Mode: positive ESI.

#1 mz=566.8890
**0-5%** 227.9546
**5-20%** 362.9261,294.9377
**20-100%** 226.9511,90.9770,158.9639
Likely inorganic or metal-containing ion. Estimated probability 0.80. RT = 7.7 min

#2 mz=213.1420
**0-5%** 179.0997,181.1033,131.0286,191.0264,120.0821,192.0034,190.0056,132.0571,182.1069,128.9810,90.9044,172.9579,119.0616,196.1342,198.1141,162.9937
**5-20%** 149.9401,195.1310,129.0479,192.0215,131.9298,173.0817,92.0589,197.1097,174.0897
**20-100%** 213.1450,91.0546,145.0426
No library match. Formula: undetermined. Precursor loses H2O to 195.1310. RT = 7.7 min

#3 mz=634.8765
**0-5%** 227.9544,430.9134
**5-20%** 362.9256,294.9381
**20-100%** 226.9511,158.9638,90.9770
Likely inorganic or metal-containing ion. Estimated probability 0.80. RT = 7.8 min

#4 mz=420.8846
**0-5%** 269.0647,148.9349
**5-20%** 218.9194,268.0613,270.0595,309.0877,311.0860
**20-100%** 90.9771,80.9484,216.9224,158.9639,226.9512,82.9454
Likely inorganic or metal-containing ion. Estimated probability 0.80. RT = 7.8 min

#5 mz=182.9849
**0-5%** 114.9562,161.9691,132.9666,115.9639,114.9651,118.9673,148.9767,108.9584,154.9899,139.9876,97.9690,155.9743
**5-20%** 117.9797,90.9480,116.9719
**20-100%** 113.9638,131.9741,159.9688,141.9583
Likely inorganic or metal-containing ion. Estimated probability 0.80. RT = 7.8 min

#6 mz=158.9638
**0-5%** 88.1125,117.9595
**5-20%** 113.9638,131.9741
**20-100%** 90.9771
Likely inorganic or metal-containing ion. Estimated probability 0.80. RT = 7.8 min

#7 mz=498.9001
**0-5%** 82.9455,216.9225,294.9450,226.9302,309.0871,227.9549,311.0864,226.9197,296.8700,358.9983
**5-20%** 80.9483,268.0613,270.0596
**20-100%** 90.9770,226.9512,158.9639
Probably not a sample metabolite as such: salt cluster ion, C7H3O10F6Na6+. Estimated probability 0.96. RT = 7.8 min

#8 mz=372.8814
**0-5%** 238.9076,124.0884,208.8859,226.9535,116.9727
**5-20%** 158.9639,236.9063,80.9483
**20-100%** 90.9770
Likely inorganic or metal-containing ion. Estimated probability 0.80. RT = 7.8 min

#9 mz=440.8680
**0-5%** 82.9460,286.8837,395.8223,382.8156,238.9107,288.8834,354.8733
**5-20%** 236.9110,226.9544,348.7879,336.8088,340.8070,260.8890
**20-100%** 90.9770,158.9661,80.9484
Likely inorganic or metal-containing ion. Estimated probability 0.80. RT = 7.8 min

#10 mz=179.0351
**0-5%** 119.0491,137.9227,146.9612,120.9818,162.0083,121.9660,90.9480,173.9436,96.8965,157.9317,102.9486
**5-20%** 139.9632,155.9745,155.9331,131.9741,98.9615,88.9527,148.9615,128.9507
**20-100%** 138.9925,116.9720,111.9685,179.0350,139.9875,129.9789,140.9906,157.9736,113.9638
Likely inorganic or metal-containing ion. Estimated probability 0.80. RT = 7.8 min

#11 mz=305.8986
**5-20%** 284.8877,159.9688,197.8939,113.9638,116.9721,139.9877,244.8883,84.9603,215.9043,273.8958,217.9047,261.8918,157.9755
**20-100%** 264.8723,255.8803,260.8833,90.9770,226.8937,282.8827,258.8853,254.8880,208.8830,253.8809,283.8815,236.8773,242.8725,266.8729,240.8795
Likely inorganic or metal-containing ion. Estimated probability 0.80. RT = 7.8 min

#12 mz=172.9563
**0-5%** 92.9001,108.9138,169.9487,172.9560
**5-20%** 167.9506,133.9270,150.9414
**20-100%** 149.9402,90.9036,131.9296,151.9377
Likely inorganic or metal-containing ion. Estimated probability 0.80. RT = 7.8 min

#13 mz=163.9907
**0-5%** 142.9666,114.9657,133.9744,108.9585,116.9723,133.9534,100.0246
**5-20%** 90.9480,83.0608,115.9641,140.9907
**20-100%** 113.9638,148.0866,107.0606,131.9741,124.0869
Likely inorganic or metal-containing ion. A better scan would help confirm this. Estimated probability 0.66. RT = 7.8 min

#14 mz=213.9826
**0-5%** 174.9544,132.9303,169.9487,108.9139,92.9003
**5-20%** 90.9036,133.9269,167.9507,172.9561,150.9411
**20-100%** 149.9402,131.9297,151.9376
Likely inorganic or metal-containing ion. Estimated probability 0.80. RT = 7.8 min

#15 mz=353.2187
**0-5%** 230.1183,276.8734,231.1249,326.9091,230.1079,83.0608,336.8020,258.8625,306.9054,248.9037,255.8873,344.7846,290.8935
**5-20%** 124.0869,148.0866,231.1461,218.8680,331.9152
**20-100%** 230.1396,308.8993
Probably not a sample metabolite as such: magnesium adduct ion, MgC13H35N3O4S+. Estimated probability 0.71. RT = 7.8 min

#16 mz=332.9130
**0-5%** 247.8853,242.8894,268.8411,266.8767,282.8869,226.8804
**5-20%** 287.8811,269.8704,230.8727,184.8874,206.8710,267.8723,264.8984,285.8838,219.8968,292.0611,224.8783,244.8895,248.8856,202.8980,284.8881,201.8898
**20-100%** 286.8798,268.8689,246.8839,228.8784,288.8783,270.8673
Likely inorganic or metal-containing ion. Estimated probability 0.80. RT = 7.8 min

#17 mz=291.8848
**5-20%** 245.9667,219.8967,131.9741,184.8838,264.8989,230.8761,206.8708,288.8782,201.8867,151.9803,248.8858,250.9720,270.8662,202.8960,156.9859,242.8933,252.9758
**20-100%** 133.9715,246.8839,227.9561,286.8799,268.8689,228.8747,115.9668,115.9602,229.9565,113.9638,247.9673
Likely inorganic or metal-containing ion. Estimated probability 0.80. RT = 7.8 min

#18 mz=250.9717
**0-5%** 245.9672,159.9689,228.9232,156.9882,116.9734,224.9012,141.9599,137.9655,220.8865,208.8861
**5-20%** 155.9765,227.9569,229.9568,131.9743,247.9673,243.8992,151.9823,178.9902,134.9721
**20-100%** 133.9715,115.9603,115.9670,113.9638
Likely inorganic or metal-containing ion. Estimated probability 0.80. RT = 7.8 min

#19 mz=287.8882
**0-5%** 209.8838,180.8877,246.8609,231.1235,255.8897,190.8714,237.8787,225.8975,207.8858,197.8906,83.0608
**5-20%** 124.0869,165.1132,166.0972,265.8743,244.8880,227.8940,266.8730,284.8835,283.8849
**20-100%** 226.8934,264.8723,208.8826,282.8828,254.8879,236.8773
Likely inorganic or metal-containing ion. Estimated probability 0.80. RT = 7.8 min

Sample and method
Listed for the study as a whole: Homo sapiens, environmental samples
Acquired on: Orbitrap (Q-Exactive)
Preparation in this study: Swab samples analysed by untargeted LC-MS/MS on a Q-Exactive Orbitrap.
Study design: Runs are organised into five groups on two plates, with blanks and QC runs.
Sample: material: swab
Repository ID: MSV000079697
